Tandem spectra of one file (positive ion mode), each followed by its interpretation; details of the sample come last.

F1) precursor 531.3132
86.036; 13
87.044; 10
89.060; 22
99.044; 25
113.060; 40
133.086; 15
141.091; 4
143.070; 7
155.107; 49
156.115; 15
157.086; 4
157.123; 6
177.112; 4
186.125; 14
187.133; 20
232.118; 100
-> Low-mass fragments fit 157.123 C9H17O2+, 155.107 C9H15O2+, 143.070 C7H11O3+, 113.060 C6H9O2+, 99.044 C5H7O2+, 89.060 C4H9O2+, 87.044 C4H7O2+. Possible markers: 89.060 (polyethylene glycol unit). Candidate ion formulas, none certain: C22H47N2O12+ (score 0.12, explains 100%). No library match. tR 8.7 min.

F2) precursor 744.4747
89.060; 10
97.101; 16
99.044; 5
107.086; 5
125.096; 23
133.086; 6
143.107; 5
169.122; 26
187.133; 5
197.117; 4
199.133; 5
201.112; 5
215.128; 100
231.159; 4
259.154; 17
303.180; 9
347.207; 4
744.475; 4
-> Candidate ion formulas, none certain: C35H70NO15+ (score 0.84, explains 100%). The first would be C35H66O15 as [M+NH4]+. If C35H70NO15+: fragments: 347.207 C17H31O7+, 303.180 C15H27O6+, 259.154 C13H23O5+, 231.159 C12H23O4+, 215.128 C11H19O4+, 201.112 C10H17O4+, 199.133 C11H19O3+, 197.117 C11H17O3+, 187.133 C10H19O3+, 169.122 C10H17O2+, 143.107 C8H15O2+, 125.096 C8H13O+, 107.086 C8H11+, 99.044 C5H7O2+, 97.101 C7H13+, 89.060 C4H9O2+. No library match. tR 8.7 min.

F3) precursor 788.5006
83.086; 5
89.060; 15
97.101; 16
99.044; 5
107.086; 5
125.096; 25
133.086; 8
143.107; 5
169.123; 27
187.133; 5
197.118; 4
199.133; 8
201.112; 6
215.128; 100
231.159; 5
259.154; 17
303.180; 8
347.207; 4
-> Low-mass fragments fit 169.123 C10H17O2+, 143.107 C8H15O2+, 125.096 C8H13O+, 107.086 C8H11+, 97.101 C7H13+, 89.060 C4H9O2+. Formula: undetermined. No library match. tR 8.7 min.

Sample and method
Source given for the study: environmental samples
MS platform: Q Exactive
Material: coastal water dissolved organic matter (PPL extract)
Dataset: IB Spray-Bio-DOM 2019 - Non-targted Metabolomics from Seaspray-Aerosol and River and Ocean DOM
